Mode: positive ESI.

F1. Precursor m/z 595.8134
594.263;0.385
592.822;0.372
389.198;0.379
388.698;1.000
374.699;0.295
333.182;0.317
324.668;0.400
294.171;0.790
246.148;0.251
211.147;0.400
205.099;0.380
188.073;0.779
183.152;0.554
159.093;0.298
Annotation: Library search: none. No formula scored well. Retention time: 197 s.

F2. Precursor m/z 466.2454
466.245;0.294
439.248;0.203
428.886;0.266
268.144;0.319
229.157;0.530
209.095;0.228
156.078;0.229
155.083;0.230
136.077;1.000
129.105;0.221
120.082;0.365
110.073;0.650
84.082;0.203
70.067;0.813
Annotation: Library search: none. No formula scored well. Low-mass fragments fit 84.082 C5H10N+, 70.067 C4H8N+. Commonly read as 84.082 (lysine or pipecolate immonium), 70.067 (proline immonium), though other structures fit. Retention time: 208 s.

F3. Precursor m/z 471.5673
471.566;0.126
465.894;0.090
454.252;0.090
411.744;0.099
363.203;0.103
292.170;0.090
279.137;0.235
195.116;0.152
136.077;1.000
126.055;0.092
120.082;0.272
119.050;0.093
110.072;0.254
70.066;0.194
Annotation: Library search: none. No formula scored well. Low-mass fragments fit 70.066 C4H8N+. Commonly read as 70.066 (proline immonium), though other structures fit. Retention time: 209 s.

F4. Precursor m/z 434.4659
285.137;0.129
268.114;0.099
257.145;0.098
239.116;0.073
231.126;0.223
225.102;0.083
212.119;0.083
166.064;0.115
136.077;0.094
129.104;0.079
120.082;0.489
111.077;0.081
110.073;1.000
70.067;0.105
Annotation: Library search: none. No formula scored well. Low-mass fragments fit 70.067 C4H8N+. Retention time: 211 s.

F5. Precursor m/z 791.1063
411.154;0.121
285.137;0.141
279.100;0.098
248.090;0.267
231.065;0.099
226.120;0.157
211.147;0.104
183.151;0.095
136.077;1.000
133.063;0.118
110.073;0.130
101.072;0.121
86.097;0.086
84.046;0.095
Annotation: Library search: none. No formula scored well. Low-mass fragments fit 101.072 C4H9N2O+, 86.097 C5H12N+, 84.046 C4H6NO+. Retention time: 218 s.

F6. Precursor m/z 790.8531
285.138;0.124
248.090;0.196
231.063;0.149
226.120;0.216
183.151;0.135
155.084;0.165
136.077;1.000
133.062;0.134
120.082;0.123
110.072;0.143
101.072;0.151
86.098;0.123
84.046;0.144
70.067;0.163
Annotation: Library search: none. No formula scored well. Low-mass fragments fit 120.082 C8H10N+, 101.072 C4H9N2O+, 86.098 C5H12N+, 84.046 C4H6NO+, 70.067 C4H8N+. Commonly read as 70.067 (proline immonium), though other structures fit. Retention time: 220 s.

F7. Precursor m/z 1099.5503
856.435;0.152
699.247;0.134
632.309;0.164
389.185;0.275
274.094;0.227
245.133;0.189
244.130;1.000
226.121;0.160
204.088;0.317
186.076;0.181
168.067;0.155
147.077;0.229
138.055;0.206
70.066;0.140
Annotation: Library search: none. No formula scored well. Low-mass fragments fit 70.066 C4H8N+. Retention time: 233 s.

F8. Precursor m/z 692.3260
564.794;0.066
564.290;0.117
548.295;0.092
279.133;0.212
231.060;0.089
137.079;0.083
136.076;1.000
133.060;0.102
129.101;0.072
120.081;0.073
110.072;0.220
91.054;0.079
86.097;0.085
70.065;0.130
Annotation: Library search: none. No formula scored well. Low-mass fragments fit 86.097 C5H12N+, 70.065 C4H8N+. Retention time: 246 s.

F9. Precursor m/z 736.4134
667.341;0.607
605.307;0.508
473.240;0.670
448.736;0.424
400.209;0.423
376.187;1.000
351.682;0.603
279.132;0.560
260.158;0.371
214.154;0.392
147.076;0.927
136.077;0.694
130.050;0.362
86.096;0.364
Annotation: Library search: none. No formula scored well. Low-mass fragments fit 147.076 C5H11N2O3+, 86.096 C5H12N+. Commonly read as 86.096 (leucine or isoleucine immonium), though other structures fit. Retention time: 246 s.

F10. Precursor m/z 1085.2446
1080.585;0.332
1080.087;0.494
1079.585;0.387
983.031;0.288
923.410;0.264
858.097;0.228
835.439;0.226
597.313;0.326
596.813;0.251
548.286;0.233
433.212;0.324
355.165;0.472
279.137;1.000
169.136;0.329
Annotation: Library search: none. No formula scored well. Low-mass fragments fit 169.136 C9H17N2O+. Retention time: 256 s.

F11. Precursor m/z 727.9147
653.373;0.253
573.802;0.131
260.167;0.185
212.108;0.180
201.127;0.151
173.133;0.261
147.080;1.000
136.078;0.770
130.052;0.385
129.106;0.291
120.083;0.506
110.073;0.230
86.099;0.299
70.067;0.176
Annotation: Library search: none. No formula scored well. Low-mass fragments fit 70.067 C4H8N+. Commonly read as 70.067 (proline immonium), though other structures fit. Retention time: 263 s.

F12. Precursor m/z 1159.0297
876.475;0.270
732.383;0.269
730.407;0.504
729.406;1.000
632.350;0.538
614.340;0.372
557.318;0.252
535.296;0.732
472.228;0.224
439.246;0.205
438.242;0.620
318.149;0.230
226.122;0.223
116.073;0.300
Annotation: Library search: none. No formula scored well. Low-mass fragments fit 116.073 C5H10NO2+. Retention time: 272 s.

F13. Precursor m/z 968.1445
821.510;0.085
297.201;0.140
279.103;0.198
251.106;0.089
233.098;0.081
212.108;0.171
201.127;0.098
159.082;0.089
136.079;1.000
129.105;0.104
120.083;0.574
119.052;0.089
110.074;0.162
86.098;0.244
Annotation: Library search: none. No formula scored well. Low-mass fragments fit 129.105 C6H13N2O+, 86.098 C5H12N+. Commonly read as 86.098 (leucine or isoleucine immonium), though other structures fit. Retention time: 278 s.

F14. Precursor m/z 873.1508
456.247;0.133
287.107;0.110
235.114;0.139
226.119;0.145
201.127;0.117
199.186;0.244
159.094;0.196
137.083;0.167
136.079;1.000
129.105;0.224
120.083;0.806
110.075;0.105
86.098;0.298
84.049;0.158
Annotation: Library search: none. No formula scored well. Low-mass fragments fit 129.105 C6H13N2O+, 86.098 C5H12N+. Commonly read as 86.098 (leucine or isoleucine immonium), though other structures fit. Retention time: 283 s.

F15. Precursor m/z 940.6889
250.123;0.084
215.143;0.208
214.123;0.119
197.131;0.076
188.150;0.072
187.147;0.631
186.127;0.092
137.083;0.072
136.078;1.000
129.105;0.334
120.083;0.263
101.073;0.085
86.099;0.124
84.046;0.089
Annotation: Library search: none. No formula scored well. Low-mass fragments fit 101.073 C4H9N2O+, 84.046 C4H6NO+. Retention time: 287 s.

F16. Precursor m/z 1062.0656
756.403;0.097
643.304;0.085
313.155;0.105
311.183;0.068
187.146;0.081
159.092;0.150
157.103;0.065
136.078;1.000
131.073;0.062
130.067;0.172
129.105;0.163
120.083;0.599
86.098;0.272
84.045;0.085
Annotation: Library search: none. No formula scored well. Low-mass fragments fit 86.098 C5H12N+, 84.045 C4H6NO+. Commonly read as 86.098 (leucine or isoleucine immonium), though other structures fit. Retention time: 292 s.

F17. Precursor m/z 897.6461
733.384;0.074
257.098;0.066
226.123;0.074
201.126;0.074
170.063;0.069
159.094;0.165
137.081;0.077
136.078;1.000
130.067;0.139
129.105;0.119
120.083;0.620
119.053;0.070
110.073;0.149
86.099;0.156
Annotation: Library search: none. No formula scored well. Low-mass fragments fit 86.099 C5H12N+. Commonly read as 86.099 (leucine or isoleucine immonium), though other structures fit. Retention time: 294 s.

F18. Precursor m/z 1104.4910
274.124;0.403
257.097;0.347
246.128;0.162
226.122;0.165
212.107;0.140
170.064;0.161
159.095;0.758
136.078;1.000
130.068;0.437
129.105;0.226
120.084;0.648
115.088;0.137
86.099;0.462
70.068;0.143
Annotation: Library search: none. No formula scored well. Low-mass fragments fit 115.088 C5H11N2O+. Retention time: 300 s.

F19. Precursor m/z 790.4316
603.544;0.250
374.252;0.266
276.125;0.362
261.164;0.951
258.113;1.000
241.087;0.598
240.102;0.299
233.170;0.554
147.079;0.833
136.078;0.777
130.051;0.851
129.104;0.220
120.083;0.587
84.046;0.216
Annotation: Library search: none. No formula scored well. Low-mass fragments fit 84.046 C4H6NO+. Commonly read as 84.046 (glutamate or glutamine fragment), though other structures fit. Retention time: 305 s.

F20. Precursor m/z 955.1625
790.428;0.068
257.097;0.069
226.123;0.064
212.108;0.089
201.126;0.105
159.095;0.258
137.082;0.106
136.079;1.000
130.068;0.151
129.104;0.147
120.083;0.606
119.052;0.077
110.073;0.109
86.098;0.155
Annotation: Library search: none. No formula scored well. Low-mass fragments fit 129.104 C6H13N2O+, 86.098 C5H12N+. Commonly read as 86.098 (leucine or isoleucine immonium), though other structures fit. Retention time: 307 s.

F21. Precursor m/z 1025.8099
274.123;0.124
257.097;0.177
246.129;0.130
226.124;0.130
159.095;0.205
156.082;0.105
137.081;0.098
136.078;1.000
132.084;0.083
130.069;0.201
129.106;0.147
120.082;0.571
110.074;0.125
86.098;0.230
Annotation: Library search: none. No formula scored well. Low-mass fragments fit 86.098 C5H12N+. Commonly read as 86.098 (leucine or isoleucine immonium), though other structures fit. Retention time: 326 s.

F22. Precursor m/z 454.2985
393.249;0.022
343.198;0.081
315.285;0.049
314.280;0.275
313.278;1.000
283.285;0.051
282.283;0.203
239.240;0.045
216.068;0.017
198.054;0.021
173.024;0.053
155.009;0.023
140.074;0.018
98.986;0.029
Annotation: Likely the lipid LPE 16:0 (C21H44NO7P, [M+H]+). (p = 0.83). Retention time: 391 s.
Peaks: 313.278 = C19H37O3+ | 282.283 = C18H36NO+ | 239.240 = C16H31O+

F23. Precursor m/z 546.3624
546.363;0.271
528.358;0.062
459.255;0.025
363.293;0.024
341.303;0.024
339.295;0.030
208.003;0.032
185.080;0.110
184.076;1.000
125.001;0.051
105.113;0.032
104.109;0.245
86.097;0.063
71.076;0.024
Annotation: Likely the lipid LPC 20:3 (C28H52NO7P, [M+H]+). (p = 0.71). Retention time: 399 s.
Peaks: 546.363 = C28H53NO7P+ (precursor) | 125.001 = C2H6O4P+ | 104.109 = C5H14NO+ | 86.097 = C5H12N+

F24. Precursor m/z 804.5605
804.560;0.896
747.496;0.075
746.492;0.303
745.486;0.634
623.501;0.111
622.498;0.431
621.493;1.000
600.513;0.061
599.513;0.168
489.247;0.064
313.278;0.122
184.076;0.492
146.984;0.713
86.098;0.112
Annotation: C44H80NNaO8P+; most likely C44H80NO8P as [M+Na]+. No structure assigned. (p = 0.82). Retention time: 433 s.
Peaks: 804.560 = C44H80NNaO8P+ (precursor) | 745.486 = C41H71NaO8P+ | 86.098 = C5H12N+

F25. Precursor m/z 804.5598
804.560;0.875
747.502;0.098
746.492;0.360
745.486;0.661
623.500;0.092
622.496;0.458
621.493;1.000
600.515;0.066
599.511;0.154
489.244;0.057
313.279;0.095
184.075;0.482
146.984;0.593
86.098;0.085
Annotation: C44H80NNaO8P+; most likely C44H80NO8P as [M+Na]+. No structure assigned. (p = 0.82). Retention time: 461 s.
Peaks: 804.560 = C44H80NNaO8P+ (precursor) | 747.502 = C41H73NaO8P+ | 745.486 = C41H71NaO8P+ | 86.098 = C5H12N+

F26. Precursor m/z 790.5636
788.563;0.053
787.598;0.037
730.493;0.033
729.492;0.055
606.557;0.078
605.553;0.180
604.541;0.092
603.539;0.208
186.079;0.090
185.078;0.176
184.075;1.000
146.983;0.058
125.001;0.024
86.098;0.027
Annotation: C42H81NO10P+; most likely C42H80NO10P as [M+H]+. No structure assigned. Class: Glycerophospholipids. A better scan would help confirm this. (p = 0.84). Retention time: 563 s.
Peaks: 605.553 = C39H73O4+ | 603.539 = C39H71O4+

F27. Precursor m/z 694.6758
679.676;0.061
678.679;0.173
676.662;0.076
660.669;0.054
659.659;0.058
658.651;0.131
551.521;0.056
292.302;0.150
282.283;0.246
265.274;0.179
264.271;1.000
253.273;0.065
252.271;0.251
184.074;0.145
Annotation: Likely the lipid Cer 44:1;O3 (C44H87NO4, [M+H]+). (p = 0.76). Retention time: 580 s.
Peaks: 676.662 = C44H86NO3+ | 658.651 = C44H84NO2+ | 292.302 = C20H38N+ | 282.283 = C18H36NO+ | 264.271 = C18H34N+ | 252.271 = C17H34N+

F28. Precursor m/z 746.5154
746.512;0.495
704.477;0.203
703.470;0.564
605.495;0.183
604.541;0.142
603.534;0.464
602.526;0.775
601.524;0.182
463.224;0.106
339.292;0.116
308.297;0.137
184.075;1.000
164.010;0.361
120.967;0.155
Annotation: Best ion formula, uncertain: C41H74NNaO7P+. (p = 0.77). Retention time: 585 s.
Peaks: 746.512 = C41H74NNaO7P+ (precursor) | 703.470 = C39H69NaO7P+ | 604.541 = C40H71NNaO+ | 463.224 = C23H37NaO6P+ | 120.967 = C2H2O4P+

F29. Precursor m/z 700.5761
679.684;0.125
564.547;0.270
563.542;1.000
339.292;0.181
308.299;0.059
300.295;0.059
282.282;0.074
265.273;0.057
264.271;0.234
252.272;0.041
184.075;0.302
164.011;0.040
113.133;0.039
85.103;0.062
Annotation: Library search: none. Tentative formulas, best first: C40H78NO8+ (score 0.79, explains 84%); C47H74NO3+ (score 0.09, explains 81%). Top candidate: [M+H]+ of C40H77NO8. Assuming C40H78NO8+: fragments: 563.542 C37H71O3+, 339.292 C21H39O3+, 308.299 C20H38NO+, 282.282 C18H36NO+, 264.271 C18H34N+, 252.272 C17H34N+, 184.075 C12H10NO+, 85.103 C6H13+. Retention time: 589 s.

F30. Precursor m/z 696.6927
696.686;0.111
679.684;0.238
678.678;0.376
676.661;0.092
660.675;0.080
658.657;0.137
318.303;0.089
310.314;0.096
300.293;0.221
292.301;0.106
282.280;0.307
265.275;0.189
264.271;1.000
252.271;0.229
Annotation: Tentatively the lipid Cer 44:0;O3 (C44H89NO4, [M+H]+). (p = 0.59). Retention time: 592 s.
Peaks: 696.686 = C44H90NO4+ (precursor) | 678.678 = C44H88NO3+ | 660.675 = C44H86NO2+ | 318.303 = C18H40NO3+ | 310.314 = C20H40NO+ | 300.293 = C18H38NO2+ | 292.301 = C20H38N+ | 282.280 = C18H36NO+ | 264.271 = C18H34N+ | 252.271 = C17H34N+

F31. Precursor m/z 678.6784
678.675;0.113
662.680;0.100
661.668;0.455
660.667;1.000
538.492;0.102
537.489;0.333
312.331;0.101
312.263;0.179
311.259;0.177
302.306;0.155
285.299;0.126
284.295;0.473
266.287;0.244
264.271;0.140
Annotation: C44H88NO3+; most likely C44H87NO3 as [M+H]+. No structure assigned. (p = 0.80). Retention time: 604 s.
Peaks: 678.675 = C44H88NO3+ (precursor) | 660.667 = C44H86NO2+ | 311.259 = C19H35O3+ | 302.306 = C18H40NO2+ | 284.295 = C18H38NO+ | 266.287 = C18H36N+ | 264.271 = C18H34N+

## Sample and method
Species: Homo sapiens
Instrument: maXis
Run details: material: saliva; time: time point 7; extract: methanol
Data set: SEED - Saliva Metabolomics
Keywords: SEED, Saliva
